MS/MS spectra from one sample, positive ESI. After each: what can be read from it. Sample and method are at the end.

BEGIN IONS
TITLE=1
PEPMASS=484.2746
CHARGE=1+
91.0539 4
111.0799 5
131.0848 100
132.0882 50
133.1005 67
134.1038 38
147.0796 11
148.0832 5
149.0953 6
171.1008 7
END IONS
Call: Fragments with one fitting formula: 133.1005 C10H13+, 131.0848 C10H11+. RT = 185 s CE 27.

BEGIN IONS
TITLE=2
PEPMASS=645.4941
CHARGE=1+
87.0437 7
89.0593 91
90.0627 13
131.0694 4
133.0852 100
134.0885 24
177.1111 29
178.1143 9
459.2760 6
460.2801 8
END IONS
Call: Ion C32H70NO11+, likely [M+NH4]+ of C32H66O11; structure open. Class: Organooxygen compounds. The selected precursor is its M+1 isotope peak. (p = 0.78). RT = 185 s CE 27.

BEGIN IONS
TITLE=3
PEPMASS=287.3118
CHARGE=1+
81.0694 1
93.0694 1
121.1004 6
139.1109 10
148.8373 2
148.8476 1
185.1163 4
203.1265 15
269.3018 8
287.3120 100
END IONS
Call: Fragments with one fitting formula: 81.0694 C6H9+. RT = 186 s CE 27.

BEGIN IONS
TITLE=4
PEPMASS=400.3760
85.0280 100 C4H5O2+
144.1011 4
239.2354 6 C16H31O+
338.3397 4 C22H44NO+ (loss of C2H6O2)
341.2664 17
400.3750 20 C24H50NO3+ (precursor)
END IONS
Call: Best ion formula, uncertain: C24H50NO3+. This scan alone may not settle the call. (p = 0.90) The spectrum may be mixed. RT = 187 s CE 27.

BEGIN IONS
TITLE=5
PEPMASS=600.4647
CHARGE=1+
87.0436 4 C4H7O2+
89.0593 88 C4H9O2+
131.0697 3
133.0852 100 C6H13O3+
177.1110 32 C8H17O4+
221.1369 6 C10H21O5+
283.1730 3
327.1992 3
340.2902 3
415.2510 18 C18H39O10+
END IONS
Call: Likely Polidocanol, CCCCCCCCCCCCOCCOCCOCCOCCOCCOCCOCCOCCOCCO or a close isomer (C30H62O10, [M+NH4]+). Class: Organooxygen compounds. (p = 0.86). RT = 189 s CE 27.
Candidates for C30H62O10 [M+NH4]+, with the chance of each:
- 0.86 Polidocanol, CCCCCCCCCCCCOCCOCCOCCOCCOCCOCCOCCOCCOCCO
- 0.14 not listed

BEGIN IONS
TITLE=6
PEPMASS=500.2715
111.0799 9 C7H11O+
131.0848 100 C10H11+
133.1004 74 C10H13+
147.0795 32 C10H11O+
149.0951 23 C10H13O+
153.0900 16 C9H13O2+
171.1005 34 C9H15O3+
189.1109 24 C9H17O4+
337.2715 11
457.2296 28 C21H39NaO7P+ (loss of C2H5N)
END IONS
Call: Likely the lipid LPE 18:2 (C23H44NO7P, [M+Na]+). This scan alone may not settle the call. (p = 0.89) The spectrum may be mixed. RT = 189 s CE 27.

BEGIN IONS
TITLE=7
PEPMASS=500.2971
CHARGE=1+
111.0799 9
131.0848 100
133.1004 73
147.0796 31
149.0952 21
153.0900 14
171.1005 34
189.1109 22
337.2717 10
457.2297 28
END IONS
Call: Fragments with one fitting formula: 133.1004 C10H13+, 131.0848 C10H11+. Ranked ion formulas (unconfirmed): C24H42N3O8+ (score 0.34, explains 90%); C25H46N3O3S2+ (score 0.15, explains 93%). RT = 190 s CE 27.

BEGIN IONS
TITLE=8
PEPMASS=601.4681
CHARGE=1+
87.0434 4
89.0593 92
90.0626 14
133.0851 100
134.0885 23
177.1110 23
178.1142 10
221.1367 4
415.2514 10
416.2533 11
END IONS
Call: Likely Polidocanol, CCCCCCCCCCCCOCCOCCOCCOCCOCCOCCOCCOCCOCCO or a close isomer (C30H62O10, [M+NH4]+). Class: Organooxygen compounds. The selected precursor is its M+1 isotope peak. (p = 0.74). RT = 192 s CE 27.

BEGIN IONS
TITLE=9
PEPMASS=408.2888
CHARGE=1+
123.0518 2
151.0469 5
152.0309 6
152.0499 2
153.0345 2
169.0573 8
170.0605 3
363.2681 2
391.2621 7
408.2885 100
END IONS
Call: [M+Na]+ of C21H40N2O4; a weak lead is Gln-C16:0, CCCCCCCCCCCCCCCC(=O)NC(CCC(N)=O)C(=O)O or something close to it. The selected precursor is its M+1 isotope peak. (p = 0.57). RT = 193 s CE 27.

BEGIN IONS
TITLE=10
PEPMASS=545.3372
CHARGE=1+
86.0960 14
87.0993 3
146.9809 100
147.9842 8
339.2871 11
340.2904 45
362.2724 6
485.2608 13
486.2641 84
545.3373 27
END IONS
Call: Lipid LPC 18:1 (C26H52NO7P, [M+Na]+); chains and positions are not fixed. The selected precursor is its M+1 isotope peak. (p = 0.91). RT = 193 s CE 27.

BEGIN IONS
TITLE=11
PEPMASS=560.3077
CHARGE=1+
86.0960 38 C5H12N+
104.1064 3
133.1003 4 C10H13+
162.9547 100 C2H5KO4P+
339.2870 15 C21H39O3+
501.2345 85 C23H43KO7P+ (loss of C3H9N)
560.3077 29 C26H52KNO7P+ (precursor)
END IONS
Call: Likely the lipid LPC 18:1 (C26H52NO7P, [M+K]+). (p = 0.84). RT = 194 s CE 27.

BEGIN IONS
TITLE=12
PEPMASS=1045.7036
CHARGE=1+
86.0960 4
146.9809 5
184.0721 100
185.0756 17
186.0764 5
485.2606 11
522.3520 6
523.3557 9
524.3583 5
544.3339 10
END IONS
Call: Best ion formula, uncertain: C52H105N2O14P2+. The selected precursor is its M+2 isotope peak. (p = 0.59). RT = 196 s CE 27.

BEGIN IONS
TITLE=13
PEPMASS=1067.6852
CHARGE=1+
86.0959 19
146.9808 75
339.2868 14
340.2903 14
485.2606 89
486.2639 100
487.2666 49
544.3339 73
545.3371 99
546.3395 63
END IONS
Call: Best ion formula, uncertain: C52H104N2NaO14P2+. The selected precursor is its M+2 isotope peak. (p = 0.57). RT = 198 s CE 27.

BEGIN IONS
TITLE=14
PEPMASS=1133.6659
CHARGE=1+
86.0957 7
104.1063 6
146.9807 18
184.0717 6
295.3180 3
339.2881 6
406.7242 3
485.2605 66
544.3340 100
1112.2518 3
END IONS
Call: Fragments with one fitting formula: 104.1063 C5H14NO+, 86.0957 C5H12N+. RT = 198 s CE 27.

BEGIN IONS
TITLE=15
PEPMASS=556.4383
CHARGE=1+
87.0436 3
89.0593 88 C4H9O2+
133.0851 100 C6H13O3+
177.1109 30 C8H17O4+
195.1216 2
221.1367 5 C10H21O5+
239.1470 2
283.1732 4 C12H27O7+
327.1988 5 C14H31O8+
371.2250 30 C16H35O9+
END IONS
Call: Likely Octaethylene glycol monododecyl ether, CCCCCCCCCCCCOCCOCCOCCOCCOCCOCCOCCOCCO or a close isomer (C28H58O9, [M+NH4]+). (p = 0.75). RT = 199 s CE 27.
Candidates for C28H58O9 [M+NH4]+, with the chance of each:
- 0.75 Octaethylene glycol monododecyl ether, CCCCCCCCCCCCOCCOCCOCCOCCOCCOCCOCCOCCO
- 0.25 not listed

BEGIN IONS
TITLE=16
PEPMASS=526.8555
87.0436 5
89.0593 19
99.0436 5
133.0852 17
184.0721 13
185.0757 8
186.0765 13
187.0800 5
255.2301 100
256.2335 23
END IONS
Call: Fragments with one fitting formula: 89.0593 C4H9O2+, 87.0436 C4H7O2+. Possible markers: 89.0593 (polyethylene glycol unit). The spectrum may be mixed. RT = 202 s CE 27.

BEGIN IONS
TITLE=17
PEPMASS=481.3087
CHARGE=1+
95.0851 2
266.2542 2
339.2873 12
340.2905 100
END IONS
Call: Composition C23H47NO7P+; not identified further. The selected precursor is its M+1 isotope peak. RT = 207 s CE 27.

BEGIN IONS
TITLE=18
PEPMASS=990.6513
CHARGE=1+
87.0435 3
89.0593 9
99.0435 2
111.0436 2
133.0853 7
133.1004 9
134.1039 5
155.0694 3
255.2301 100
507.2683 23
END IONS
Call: Fragments with one fitting formula: 133.1004 C10H13+, 89.0593 C4H9O2+. RT = 209 s CE 27.

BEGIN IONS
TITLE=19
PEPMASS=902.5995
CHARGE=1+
87.0436 3
89.0593 7 C4H9O2+
99.0436 3
133.0852 6 C6H13O3+
155.0694 2
255.2301 100 C16H31O2+
END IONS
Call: Best ion formula, uncertain: C44H88NO17+. (p = 0.66). RT = 209 s CE 27.
Candidates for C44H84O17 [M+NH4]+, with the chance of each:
- 0.10 CCCCCCCCCCCCCC(=O)OCCOCCOCCOCCOCCOCCOCCOCCOCCOCCOCCOCCOC(=O)CCCCC(=O)O (in silico)
- 0.90 not listed

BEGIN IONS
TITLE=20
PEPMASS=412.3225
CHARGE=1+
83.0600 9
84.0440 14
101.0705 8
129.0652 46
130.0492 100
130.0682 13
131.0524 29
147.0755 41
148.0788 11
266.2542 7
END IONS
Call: Tentatively the lipid FA 18:1 amide of glutamine (C23H42N2O4, [M+H]+). The selected precursor is its M+1 isotope peak. (p = 0.51). RT = 211 s CE 27.

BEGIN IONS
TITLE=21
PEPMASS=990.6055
133.1004 100 C10H13+
134.1037 59
135.1071 13
149.0952 18 C10H13O+
150.0985 11
171.1005 18 C9H15O3+
189.1109 18 C9H17O4+
190.1143 12
255.2301 17 C16H31O2+
507.2686 15
END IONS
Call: Best ion formula, uncertain: C58H90NO8P2+. Another ion of the same compound would help confirm this. (p = 0.60). RT = 215 s CE 27.

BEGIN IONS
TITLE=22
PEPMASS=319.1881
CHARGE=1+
81.0694 4
91.0538 10 C7H7+
95.0487 4 C6H7O+
109.1006 4
111.0799 7 C7H11O+
133.1004 100 C10H13+
137.0953 13 C9H13O+
147.0795 67 C10H11O+
149.0952 10 C10H13O+
153.0900 4 C9H13O2+
END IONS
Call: Best ion formula, uncertain: C19H27O4+. (p = 0.77). RT = 216 s CE 27.

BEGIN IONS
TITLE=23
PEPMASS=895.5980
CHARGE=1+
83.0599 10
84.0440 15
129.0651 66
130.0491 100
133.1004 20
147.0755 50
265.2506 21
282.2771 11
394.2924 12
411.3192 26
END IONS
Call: Fragments with one fitting formula: 133.1004 C10H13+, 130.0491 C5H8NO3+, 84.0440 C4H6NO+, 83.0599 C4H7N2+. RT = 216 s CE 27.

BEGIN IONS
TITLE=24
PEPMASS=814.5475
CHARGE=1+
87.0436 2
89.0593 6 C4H9O2+
99.0435 3
133.0851 5 C6H13O3+
155.0694 3
255.2301 100 C16H31O2+
330.3344 4
END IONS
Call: Best ion formula, uncertain: C40H80NO15+. (p = 0.65). RT = 216 s CE 27.
Candidates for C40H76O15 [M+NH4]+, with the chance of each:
- 0.16 CCCCCCCCCCCCCC(=O)OCCOCCOCCOCCOCCOCCOCCOCCOCCOCCOC(=O)CCCCC(=O)O (in silico)
- 0.84 not listed

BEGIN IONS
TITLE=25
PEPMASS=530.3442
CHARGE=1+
85.0644 2
91.0538 3
111.0799 5 C7H11O+
127.0747 3
133.1004 100 C10H13+
147.0796 3
149.0952 21 C10H13O+
153.0901 9 C9H13O2+
171.1005 24 C9H15O3+
189.1110 21 C9H17O4+
END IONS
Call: Ion C31H48NO6+, likely [M+NH4]+ of C31H44O6; structure open. Class: Benzene and substituted derivatives. (p = 0.89). RT = 217 s CE 27.

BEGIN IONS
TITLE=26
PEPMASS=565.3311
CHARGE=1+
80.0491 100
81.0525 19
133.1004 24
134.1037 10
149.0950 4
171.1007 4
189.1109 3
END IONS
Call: Fragments with one fitting formula: 133.1004 C10H13+, 80.0491 C5H6N+. RT = 218 s CE 27.

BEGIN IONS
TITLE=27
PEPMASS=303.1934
91.0536 10 C7H7+
129.0689 5 C10H9+
133.1004 100 C10H13+
137.0958 4
147.1160 10 C11H15+
148.8349 5
148.8452 6
148.8571 5
171.1157 6 C13H15+
197.1309 5 C15H17+
END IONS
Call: Best ion formula, uncertain: C19H27O3+. The call may need more than this one scan. (p = 0.56). RT = 218 s CE 27.
Candidates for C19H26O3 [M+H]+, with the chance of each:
- 0.17 4-Androsten-11beta-ol-3,17-dione, CC12CC(O)C3C(CCC4=CC(=O)CCC43C)C1CCC2=O
- 0.08 9alpha-hydroxy-androst-4-ene-3,17-dione, CC12CCC3(O)C(CCC4=CC(=O)CCC43C)C1CCC2=O
- 0.07 12beta-hydroxyandrost-4-ene-3,17-dione, CC12CCC(=O)C=C1CCC1C2CC(O)C2(C)C(=O)CCC12
- 0.05 CC12CCC3C4(C)CCC(=O)C=C4CCC3(O)C1CCC2=O
- 0.63 not listed

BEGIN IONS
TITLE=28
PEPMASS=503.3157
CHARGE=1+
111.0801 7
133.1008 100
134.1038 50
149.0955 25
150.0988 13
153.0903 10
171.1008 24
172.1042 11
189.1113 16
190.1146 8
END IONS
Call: Likely CCCc1ccc(C2OC(C(O)CO)C3OC(c4ccc(CCC)cc4)OC(CCC)C3O2)cc1 (C29H40O6, [M+NH4]+). Class: Benzene and substituted derivatives. The selected precursor is its M+1 isotope peak. (p = 0.75). RT = 219 s CE 27.

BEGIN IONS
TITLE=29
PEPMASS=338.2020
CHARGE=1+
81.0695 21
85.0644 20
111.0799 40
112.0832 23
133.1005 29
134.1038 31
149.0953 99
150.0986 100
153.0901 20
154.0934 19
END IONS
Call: Ion C19H29O5+, likely [M+H]+ of C19H28O5; structure open. The selected precursor is its M+1 isotope peak. (p = 0.77). RT = 219 s CE 27.

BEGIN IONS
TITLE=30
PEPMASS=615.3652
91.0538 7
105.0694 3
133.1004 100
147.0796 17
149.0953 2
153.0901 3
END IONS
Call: Fragments with one fitting formula: 133.1004 C10H13+, 91.0538 C7H7+. RT = 219 s CE 27.

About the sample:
Species: Helicoverpa armigera
Mass spectrometer: Thermo Fusion Tribrid Orbitrap
Material: whole larvae
Treatment: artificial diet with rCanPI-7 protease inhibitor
Method: positive mode
Medium: artificial diet
Time: mid response (12-24 h)
This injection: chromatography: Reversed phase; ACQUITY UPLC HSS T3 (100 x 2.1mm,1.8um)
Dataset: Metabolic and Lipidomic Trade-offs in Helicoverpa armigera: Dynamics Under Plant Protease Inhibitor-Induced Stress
